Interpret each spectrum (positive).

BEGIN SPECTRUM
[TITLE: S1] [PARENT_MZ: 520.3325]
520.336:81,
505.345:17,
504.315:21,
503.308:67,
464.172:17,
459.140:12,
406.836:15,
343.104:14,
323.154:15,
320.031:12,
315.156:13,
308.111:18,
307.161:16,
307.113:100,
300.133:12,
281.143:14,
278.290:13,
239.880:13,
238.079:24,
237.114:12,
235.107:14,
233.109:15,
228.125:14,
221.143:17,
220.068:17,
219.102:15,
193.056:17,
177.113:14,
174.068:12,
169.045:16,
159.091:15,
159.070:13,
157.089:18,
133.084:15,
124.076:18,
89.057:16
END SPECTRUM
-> Ion formula C22H50NO12+; adduct and structure open. This scan alone may not settle the call. Elutes at 169 s.

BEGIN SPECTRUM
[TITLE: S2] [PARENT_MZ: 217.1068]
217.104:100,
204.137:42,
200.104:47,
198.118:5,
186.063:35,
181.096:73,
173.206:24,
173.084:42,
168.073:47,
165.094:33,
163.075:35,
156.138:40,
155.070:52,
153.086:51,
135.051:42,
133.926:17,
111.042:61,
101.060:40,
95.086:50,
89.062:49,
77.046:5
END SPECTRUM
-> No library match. No formula scored well. Losses from the precursor: 3 H2O to 163.075. Fragments with one fitting formula: 95.086 C7H11+. Elutes at 171 s.

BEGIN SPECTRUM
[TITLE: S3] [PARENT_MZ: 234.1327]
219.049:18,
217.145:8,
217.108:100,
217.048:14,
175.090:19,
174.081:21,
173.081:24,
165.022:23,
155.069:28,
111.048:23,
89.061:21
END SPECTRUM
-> Tentatively Lactone G (AA-DEG), O=C1CCCCC(=O)OCCOCCO1 (C10H16O5, [M+NH4]+). This scan alone may not settle the call. Elutes at 171 s.
Assigned peaks: 217.108 C10H17O5+ (NH3 lost); 173.081 C8H13O4+ (C2H7NO lost); 155.069 C8H11O3+ (C2H9NO2 lost); 89.061 C4H9O2+
Ranked candidates for C10H16O5 [M+NH4]+: Lactone G (AA-DEG), O=C1CCCCC(=O)OCCOCCO1: 60%; 6-(2-ethenoxyethoxy)-6-oxohexanoic acid, C=COCCOC(=O)CCCCC(=O)O: 3%; other: 37%

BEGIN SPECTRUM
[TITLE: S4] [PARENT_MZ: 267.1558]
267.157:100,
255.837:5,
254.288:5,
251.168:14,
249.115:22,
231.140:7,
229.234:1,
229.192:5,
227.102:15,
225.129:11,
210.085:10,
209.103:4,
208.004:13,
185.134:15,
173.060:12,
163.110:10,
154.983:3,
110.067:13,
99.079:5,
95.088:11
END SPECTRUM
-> Ion formula probably C13H24NaO4+. This ion alone may not settle the call. Elutes at 172 s.

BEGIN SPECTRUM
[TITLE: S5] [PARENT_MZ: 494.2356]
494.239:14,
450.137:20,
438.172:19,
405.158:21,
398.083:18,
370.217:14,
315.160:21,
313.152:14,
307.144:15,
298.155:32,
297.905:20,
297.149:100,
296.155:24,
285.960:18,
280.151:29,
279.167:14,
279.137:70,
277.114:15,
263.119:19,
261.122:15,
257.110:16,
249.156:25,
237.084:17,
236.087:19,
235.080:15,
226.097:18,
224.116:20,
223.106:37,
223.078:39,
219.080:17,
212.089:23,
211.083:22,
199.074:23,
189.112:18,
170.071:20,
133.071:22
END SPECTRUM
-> Ion formula probably C25H36NO9+. This scan alone may not settle the call. Elutes at 174 s.
Assigned peaks: 494.239 precursor; 438.172 C21H28NO9+ (C4H8 lost); 315.160 C19H23O4+; 297.149 C19H21O3+; 235.080 C9H15O7+; 219.080 C16H11O+; 199.074 C13H11O2+; 189.112 C9H17O4+

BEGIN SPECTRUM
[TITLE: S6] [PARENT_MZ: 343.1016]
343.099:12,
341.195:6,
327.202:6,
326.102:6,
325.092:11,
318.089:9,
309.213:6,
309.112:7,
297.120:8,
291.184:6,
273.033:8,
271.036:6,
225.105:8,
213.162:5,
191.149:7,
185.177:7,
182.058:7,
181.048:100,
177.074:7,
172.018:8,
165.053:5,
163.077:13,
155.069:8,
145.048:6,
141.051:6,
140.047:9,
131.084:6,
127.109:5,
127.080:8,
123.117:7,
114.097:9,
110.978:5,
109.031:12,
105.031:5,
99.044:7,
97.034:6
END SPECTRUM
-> Ion formula probably C15H19O9+. This scan alone may not settle the call. Elutes at 176 s.
Assigned peaks: 343.099 precursor; 325.092 C15H17O8+ (H2O lost); 181.048 C9H9O4+; 165.053 C9H9O3+; 155.069 C8H11O3+; 123.117 C9H15+; 99.044 C5H7O2+

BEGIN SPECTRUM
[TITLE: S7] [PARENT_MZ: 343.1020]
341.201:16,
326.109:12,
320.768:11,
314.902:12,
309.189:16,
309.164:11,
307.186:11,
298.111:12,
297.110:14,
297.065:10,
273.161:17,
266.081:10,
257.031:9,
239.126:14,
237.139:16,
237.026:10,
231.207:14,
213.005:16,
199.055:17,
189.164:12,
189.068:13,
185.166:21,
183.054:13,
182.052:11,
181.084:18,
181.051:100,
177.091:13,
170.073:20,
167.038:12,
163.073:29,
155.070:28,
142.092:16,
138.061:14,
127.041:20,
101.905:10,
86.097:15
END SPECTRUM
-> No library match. No formula scored well. Losses from the precursor: C6H10O5 to 181.051. Fragments with one fitting formula: 86.097 C5H12N+. Elutes at 177 s.

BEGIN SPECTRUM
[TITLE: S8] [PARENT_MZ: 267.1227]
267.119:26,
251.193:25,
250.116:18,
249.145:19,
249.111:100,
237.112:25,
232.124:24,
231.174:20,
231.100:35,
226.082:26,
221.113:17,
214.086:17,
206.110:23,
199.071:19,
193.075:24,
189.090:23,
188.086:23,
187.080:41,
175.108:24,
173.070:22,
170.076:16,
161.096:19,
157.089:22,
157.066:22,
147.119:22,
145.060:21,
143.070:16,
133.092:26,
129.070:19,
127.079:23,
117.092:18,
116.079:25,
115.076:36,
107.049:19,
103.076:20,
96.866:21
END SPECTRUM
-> Ion formula C14H19O5+; adduct and structure open. Some main peaks are unassigned, so the spectrum may be mixed. Elutes at 177 s.

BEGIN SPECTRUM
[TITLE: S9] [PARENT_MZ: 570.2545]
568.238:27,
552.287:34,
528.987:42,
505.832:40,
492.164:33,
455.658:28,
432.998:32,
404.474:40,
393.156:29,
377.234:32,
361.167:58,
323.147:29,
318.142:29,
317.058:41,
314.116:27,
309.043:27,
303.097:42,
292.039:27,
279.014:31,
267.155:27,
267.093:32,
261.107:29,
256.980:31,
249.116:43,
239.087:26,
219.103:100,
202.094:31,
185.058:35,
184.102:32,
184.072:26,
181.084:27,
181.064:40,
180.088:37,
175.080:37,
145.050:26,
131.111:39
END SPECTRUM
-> Ion formula probably C27H40NO12+. This scan alone may not settle the call. Elutes at 178 s.
Assigned peaks: 393.156 C20H25O8+; 377.234 C22H33O5+; 323.147 C17H23O6+; 318.142 C10H24NO10+; 309.043 C10H13O11+; 279.014 C12H7O8+; 239.087 C19H11+; 219.103 C13H15O3+; 185.058 C12H9O2+; 181.084 C10H13O3+; 181.064 C13H9O+; 180.088 C6H14NO5+; 145.050 C6H9O4+

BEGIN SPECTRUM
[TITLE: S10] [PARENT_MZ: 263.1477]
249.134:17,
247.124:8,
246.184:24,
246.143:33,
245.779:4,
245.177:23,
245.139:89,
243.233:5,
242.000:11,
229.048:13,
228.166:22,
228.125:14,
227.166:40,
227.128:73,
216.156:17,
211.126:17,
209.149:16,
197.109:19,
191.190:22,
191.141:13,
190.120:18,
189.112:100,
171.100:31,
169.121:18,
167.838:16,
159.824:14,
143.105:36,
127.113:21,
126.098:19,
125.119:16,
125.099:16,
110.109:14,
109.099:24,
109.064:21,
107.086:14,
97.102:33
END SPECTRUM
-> Ion formula probably C12H23O6+. Elutes at 178 s.
Assigned peaks: 249.134 C11H21O6+ (CH2 lost); 245.139 C12H21O5+ (H2O lost); 227.128 C12H19O4+ (2 H2O lost); 189.112 C9H17O4+ (C3H6O2 lost); 171.100 C9H15O3+ (C3H8O3 lost); 169.121 C10H17O2+ (C2H6O4 lost); 143.105 C8H15O2+; 109.064 C7H9O+; 107.086 C8H11+; 97.102 C7H13+
Ranked candidates for C12H22O6 [M+H]+: CCC(CC(C)(C)C(=O)OCC(O)CO)C(=O)O: 17%; other: 83%

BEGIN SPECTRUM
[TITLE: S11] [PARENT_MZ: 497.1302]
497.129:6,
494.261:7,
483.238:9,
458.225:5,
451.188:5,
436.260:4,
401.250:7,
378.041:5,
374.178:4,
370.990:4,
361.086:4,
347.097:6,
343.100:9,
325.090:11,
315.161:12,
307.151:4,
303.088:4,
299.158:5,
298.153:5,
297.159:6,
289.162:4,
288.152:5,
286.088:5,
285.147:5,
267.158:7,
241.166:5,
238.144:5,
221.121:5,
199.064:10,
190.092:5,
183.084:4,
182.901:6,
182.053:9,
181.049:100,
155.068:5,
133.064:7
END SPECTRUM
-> C22H25O13+; most likely C22H24O13 as [M+H]+. No structure assigned. Elutes at 180 s.
Assigned peaks: 497.129 precursor; 370.990 C13H7O13+; 347.097 C14H19O10+; 343.100 C15H19O9+; 325.090 C15H17O8+; 303.088 C16H15O6+; 285.147 C18H21O3+; 181.049 C9H9O4+; 133.064 C9H9O+
Ranked candidates for C22H24O13 [M+H]+: COc1cc(C(=O)OCC2OC(Oc3cc(C(=O)O)ccc3O)C(O)C(O)C2O)cc(OC)c1O: 15%; COc1cc(C(=O)OCC2OC(Oc3ccc(O)c(C(=O)O)c3)C(O)C(O)C2O)cc(OC)c1O: 9%; other: 76%

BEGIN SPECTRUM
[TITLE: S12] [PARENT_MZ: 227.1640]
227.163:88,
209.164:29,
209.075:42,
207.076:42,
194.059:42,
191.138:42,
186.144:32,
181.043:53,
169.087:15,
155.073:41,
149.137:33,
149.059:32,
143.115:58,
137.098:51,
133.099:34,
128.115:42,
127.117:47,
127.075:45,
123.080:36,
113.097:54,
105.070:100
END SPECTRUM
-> Ion formula probably C13H23O3+. Some main peaks are unassigned, so the spectrum may be mixed. Elutes at 181 s.

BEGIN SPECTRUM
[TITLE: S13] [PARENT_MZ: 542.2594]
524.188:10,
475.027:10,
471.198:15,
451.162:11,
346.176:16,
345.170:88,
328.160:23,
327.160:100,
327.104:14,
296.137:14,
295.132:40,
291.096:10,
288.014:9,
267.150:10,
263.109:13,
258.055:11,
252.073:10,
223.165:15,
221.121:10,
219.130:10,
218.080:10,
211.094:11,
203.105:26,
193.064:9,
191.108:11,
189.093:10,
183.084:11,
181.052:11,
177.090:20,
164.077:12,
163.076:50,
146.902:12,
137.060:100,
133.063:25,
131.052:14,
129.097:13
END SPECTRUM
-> Ion formula C26H40NO11+; adduct and structure open. Class: Lignan glycosides. Elutes at 182 s.
Assigned peaks: 471.198 C26H31O8+ (H9NO3 lost); 345.170 C20H25O5+; 295.132 C19H19O3+; 252.073 C8H14NO8+; 218.080 C12H12NO3+; 211.094 C11H15O4+; 203.105 C13H15O2+; 193.064 C14H9O+; 191.108 C12H15O2+; 177.090 C11H13O2+; 163.076 C10H11O2+; 137.060 C8H9O2+

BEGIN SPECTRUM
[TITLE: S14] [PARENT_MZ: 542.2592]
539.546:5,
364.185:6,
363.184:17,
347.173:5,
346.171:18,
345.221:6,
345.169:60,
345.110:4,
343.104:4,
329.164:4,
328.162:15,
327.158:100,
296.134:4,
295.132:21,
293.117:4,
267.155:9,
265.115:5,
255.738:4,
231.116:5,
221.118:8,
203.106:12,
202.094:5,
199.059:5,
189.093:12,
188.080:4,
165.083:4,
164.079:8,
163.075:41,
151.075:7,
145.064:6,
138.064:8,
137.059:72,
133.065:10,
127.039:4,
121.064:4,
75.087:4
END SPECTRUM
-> Ion formula C26H40NO11+; adduct and structure open. Class: Lignan glycosides. Elutes at 182 s.
Assigned peaks: 345.221 C25H29O+; 345.169 C20H25O5+; 343.104 C15H19O9+; 295.132 C19H19O3+; 293.117 C19H17O3+; 231.116 C18H15+; 221.118 C13H17O3+; 203.106 C13H15O2+; 199.059 C9H11O5+; 163.075 C10H11O2+; 151.075 C9H11O2+; 145.064 C10H9O+; 137.059 C8H9O2+; 133.065 C9H9O+; 127.039 C6H7O3+; 121.064 C8H9O+

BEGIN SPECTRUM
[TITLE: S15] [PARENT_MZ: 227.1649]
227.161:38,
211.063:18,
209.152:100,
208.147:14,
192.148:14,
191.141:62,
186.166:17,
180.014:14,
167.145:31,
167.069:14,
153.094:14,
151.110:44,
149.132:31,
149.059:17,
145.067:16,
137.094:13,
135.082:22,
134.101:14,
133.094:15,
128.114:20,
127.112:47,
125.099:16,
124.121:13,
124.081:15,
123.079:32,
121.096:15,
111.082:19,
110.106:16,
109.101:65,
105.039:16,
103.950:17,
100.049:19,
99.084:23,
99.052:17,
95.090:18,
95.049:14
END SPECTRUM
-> Ion formula C13H23O3+; adduct and structure open. Some main peaks are unassigned, so the spectrum may be mixed. Elutes at 183 s.

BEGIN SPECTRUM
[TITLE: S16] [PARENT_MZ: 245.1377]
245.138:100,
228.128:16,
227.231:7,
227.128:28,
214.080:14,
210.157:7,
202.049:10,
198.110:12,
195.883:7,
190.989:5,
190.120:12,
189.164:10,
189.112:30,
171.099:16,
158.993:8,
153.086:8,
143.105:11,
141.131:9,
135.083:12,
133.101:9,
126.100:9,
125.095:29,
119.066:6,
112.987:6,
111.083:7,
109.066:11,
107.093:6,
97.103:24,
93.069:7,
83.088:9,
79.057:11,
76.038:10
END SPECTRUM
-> Ion formula C12H21O5+; adduct and structure open. Elutes at 184 s.

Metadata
Organism or sample type: Homo sapiens
Instrument: maXis
Method: C18 positive ESI, maXis Q-TOF
Treatment: common beauty products applied
Material: skin swab, Face
Time: week 6.5
Clinical group: healthy
Data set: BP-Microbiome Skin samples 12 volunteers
